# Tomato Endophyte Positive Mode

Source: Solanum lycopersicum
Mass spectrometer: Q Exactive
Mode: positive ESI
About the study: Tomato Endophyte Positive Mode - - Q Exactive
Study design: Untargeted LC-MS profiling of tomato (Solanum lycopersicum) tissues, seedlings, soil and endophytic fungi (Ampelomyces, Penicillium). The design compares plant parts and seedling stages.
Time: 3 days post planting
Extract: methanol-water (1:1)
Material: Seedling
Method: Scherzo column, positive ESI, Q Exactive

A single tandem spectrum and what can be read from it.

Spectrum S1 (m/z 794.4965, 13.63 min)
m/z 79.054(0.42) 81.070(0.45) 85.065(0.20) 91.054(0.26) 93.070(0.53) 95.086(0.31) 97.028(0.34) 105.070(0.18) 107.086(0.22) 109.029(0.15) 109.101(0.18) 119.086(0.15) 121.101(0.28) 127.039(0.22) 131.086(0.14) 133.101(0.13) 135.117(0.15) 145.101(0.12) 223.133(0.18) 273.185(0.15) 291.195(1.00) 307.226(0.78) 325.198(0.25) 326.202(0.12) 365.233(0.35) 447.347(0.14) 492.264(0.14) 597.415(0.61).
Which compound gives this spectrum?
Small ions: 145.101 C11H13+, 135.117 C10H15+, 133.101 C10H13+, 131.086 C10H11+, 127.039 C6H7O3+, 121.101 C9H13+, 119.086 C9H11+, 109.101 C8H13+, 109.029 C6H5O2+, 107.086 C8H11+, 105.070 C8H9+, 97.028 C5H5O2+, 95.086 C7H11+, 93.070 C7H9+, 91.054 C7H7+, 85.065 C5H9O+, 81.070 C6H9+, 79.054 C6H7+.
